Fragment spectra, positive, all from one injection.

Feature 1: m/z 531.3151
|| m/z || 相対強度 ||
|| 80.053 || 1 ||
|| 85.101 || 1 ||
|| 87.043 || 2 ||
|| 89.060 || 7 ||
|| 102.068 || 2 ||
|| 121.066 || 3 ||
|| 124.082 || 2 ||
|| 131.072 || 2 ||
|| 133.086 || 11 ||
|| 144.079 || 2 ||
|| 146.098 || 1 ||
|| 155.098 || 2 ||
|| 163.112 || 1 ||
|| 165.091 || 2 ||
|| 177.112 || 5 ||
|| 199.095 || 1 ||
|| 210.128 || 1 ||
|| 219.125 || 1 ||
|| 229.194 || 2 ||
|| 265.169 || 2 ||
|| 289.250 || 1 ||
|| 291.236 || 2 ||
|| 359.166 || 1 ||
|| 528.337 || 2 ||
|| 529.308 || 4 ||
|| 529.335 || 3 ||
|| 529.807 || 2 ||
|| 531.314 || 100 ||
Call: Best ion formula, uncertain: C27H47O10+. This scan alone may not settle the call. Estimated probability 0.77. Observed at 370 s.
Assigned peaks: m/z 531.314 C27H47O10+ precursor; m/z 229.194 C17H25+; m/z 199.095 C10H15O4+; m/z 165.091 C10H13O2+; m/z 163.112 C11H15O+; m/z 89.060 C4H9O2+; m/z 87.043 C4H7O2+; m/z 85.101 C6H13+

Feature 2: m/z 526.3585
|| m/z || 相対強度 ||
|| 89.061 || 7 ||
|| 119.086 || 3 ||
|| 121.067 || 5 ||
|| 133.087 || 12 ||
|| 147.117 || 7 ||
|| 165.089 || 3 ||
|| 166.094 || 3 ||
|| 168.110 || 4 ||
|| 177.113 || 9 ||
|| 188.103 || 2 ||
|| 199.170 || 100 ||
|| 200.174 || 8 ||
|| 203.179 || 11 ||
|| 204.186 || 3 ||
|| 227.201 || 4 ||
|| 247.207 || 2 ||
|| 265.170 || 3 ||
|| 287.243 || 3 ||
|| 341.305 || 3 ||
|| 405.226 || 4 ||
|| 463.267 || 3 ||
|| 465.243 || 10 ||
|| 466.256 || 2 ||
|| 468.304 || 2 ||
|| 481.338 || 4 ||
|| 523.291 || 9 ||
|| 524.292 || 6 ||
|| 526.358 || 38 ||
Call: By mass alone: 147.117 C11H15+, 89.061 C4H9O2+. Formula: undetermined. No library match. Observed at 370 s.

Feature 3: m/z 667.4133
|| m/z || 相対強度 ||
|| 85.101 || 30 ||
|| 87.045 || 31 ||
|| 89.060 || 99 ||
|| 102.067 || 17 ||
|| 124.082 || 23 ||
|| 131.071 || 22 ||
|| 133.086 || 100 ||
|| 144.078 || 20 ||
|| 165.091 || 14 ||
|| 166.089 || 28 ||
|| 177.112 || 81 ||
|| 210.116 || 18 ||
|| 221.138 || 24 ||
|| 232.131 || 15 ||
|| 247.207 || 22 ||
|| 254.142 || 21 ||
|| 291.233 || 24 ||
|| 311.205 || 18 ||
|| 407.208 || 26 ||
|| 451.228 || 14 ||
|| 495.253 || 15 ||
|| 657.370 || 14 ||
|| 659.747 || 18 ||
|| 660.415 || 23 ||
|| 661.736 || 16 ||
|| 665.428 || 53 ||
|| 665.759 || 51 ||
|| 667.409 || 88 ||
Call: By mass alone: 89.060 C4H9O2+, 87.045 C4H7O2+, 85.101 C6H13+. Commonly read as 89.060 (polyethylene glycol unit), though other structures fit. Formula: undetermined. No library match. Observed at 371 s.

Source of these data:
Organism or sample type: Homo sapiens
Mass spectrometer: maXis impact HD
This injection: material: stool (fecal swab); extract: 90% ethanol-water; method: reverse-phase C18 LC-MS, maXis Impact HD qTOF
Dataset: American Gut Phase 1 - Metabolomics
